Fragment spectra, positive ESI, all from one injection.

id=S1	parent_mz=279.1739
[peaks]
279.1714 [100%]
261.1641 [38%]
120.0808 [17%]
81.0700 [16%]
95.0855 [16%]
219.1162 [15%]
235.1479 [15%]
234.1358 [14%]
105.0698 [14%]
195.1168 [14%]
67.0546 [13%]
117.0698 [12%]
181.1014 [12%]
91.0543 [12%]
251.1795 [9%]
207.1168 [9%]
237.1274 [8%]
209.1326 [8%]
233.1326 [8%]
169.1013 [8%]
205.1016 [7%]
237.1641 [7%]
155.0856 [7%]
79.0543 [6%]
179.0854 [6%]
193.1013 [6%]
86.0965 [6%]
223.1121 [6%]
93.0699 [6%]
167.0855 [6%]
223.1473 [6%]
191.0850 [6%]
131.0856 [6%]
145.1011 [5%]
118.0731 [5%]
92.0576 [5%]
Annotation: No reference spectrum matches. Tentative formulas, best first: C12H27N2O3S+ (78% of fragment height). Losses from the precursor: H2O to 261.1641, CO to 251.1795, C3H6 to 237.1274, C2H6O to 233.1326. By mass alone: 169.1013 C13H13+, 155.0856 C12H11+, 145.1011 C11H13+, 131.0856 C10H11+, 117.0698 C9H9+, 105.0698 C8H9+, 95.0855 C7H11+, 93.0699 C7H9+, 91.0543 C7H7+, 86.0965 C5H12N+, 81.0700 C6H9+, 79.0543 C6H7+, 67.0546 C5H7+. Commonly read as 91.0543 (benzyl or tropylium), 86.0965 (leucine or isoleucine immonium), though other structures fit. Retention time: 4.5 min.

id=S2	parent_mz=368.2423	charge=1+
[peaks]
189.1274 [100%] C13H17O+
111.0440 [93%] C6H7O2+
81.0700 [89%] C6H9+
105.0698 [73%] C8H9+
101.0597 [71%] C5H9O2+
161.1324 [71%] C12H17+
91.0541 [67%] C7H7+
119.0855 [59%] C9H11+
211.0958 [57%] C11H15O4+
133.1012 [50%] C10H13+
147.1168 [49%] C11H15+
129.0549 [49%] C6H9O3+
67.0545 [48%] C5H7+
79.0544 [47%] C6H7+
93.0700 [47%] C7H9+
129.0696 [44%] C10H9+
171.1166 [43%] C13H15+
104.1066 [43%]
107.0853 [43%] C8H11+
95.0855 [42%] C7H11+
147.0803 [42%] C10H11O+
216.0656 [40%]
131.0854 [33%] C10H11+
143.0852 [32%] C11H11+
137.0593 [31%] C8H9O2+
145.1005 [30%] C11H13+
83.0492 [28%] C5H7O+
55.0547 [28%] C4H7+
151.0754 [27%] C9H11O2+
175.0721 [27%]
121.0648 [26%] C8H9O+
185.1326 [26%] C14H17+
262.1074 [26%]
125.0597 [24%] C7H9O2+
294.0970 [23%]
147.0652 [22%] C6H11O4+
Annotation: Tentative composition C20H34NO5+. Retention time: 4.5 min.

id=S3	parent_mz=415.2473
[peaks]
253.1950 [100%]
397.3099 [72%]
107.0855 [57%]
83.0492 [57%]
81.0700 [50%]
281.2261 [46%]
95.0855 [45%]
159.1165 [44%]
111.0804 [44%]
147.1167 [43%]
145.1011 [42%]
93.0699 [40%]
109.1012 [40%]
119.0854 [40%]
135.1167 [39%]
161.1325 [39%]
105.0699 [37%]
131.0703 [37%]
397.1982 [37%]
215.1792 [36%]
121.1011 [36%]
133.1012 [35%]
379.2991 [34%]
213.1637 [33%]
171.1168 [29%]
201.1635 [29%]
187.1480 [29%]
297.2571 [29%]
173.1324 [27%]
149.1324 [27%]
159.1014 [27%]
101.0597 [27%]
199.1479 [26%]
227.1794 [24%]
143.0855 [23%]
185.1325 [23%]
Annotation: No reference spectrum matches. No formula scored well. Losses from the precursor: C6H10O5 to 253.1950. By mass alone: 173.1324 C13H17+, 171.1168 C13H15+, 161.1325 C12H17+, 159.1165 C12H15+, 159.1014 C8H15O3+, 149.1324 C11H17+, 147.1167 C11H15+, 145.1011 C11H13+, 143.0855 C11H11+, 135.1167 C10H15+, 133.1012 C10H13+, 131.0703 C6H11O3+, 121.1011 C9H13+, 119.0854 C9H11+, 111.0804 C7H11O+, 109.1012 C8H13+, 107.0855 C8H11+, 105.0699 C8H9+, 101.0597 C5H9O2+, 95.0855 C7H11+, 93.0699 C7H9+, 83.0492 C5H7O+, 81.0700 C6H9+. Retention time: 4.5 min.

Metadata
Source given for the study: environmental samples
Instrument: Q Exactive
Study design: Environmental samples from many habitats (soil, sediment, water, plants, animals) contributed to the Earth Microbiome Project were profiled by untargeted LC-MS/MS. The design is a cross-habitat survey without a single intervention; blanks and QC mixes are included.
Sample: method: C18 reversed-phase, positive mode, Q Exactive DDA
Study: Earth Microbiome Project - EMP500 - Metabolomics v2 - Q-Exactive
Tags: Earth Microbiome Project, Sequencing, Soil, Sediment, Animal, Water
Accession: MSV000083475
